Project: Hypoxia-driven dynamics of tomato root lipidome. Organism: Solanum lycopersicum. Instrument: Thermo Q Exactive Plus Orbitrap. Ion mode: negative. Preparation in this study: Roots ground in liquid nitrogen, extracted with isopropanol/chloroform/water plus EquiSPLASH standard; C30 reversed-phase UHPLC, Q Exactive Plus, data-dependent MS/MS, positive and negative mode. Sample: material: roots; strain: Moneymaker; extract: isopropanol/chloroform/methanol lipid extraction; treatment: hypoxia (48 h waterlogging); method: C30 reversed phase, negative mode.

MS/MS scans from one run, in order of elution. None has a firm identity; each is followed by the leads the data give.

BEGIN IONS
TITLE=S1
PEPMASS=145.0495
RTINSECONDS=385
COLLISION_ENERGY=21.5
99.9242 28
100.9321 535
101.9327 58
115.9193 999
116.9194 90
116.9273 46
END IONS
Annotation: Likely inorganic or metal-containing ion. (p = 0.80) The spectrum may be mixed.

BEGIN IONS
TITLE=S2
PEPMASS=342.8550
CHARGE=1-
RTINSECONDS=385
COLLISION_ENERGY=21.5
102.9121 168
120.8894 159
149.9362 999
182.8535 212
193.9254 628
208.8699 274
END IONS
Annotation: Likely inorganic or metal-containing ion. This scan alone may not settle the call. (p = 0.78)

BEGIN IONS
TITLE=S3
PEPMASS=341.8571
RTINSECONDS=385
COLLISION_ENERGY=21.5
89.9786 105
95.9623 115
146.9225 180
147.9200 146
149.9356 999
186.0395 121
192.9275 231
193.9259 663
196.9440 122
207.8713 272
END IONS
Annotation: Likely inorganic or metal-containing ion. (p = 0.80)

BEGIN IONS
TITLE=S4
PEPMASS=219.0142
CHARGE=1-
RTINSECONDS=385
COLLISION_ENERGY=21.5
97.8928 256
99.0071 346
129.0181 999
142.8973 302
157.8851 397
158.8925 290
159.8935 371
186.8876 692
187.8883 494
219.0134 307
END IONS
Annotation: Likely inorganic or metal-containing ion. (p = 0.80) The spectrum may be mixed.

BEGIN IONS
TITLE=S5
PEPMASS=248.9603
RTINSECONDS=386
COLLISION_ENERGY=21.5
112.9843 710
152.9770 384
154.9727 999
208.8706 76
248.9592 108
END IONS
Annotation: Likely inorganic or metal-containing ion. (p = 0.80)

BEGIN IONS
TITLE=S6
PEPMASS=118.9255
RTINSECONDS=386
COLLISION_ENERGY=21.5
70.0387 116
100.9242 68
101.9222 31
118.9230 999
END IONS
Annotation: Likely inorganic or metal-containing ion. (p = 0.80)

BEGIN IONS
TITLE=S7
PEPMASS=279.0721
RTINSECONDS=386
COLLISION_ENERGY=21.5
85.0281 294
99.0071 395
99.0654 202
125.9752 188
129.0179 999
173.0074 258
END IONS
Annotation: Ion formula C10H15O9-; adduct and structure open.

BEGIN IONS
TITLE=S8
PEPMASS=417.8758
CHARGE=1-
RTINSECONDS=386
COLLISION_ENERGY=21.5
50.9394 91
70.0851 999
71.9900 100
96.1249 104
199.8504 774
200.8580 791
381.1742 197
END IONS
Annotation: Likely inorganic or metal-containing ion. (p = 0.80)
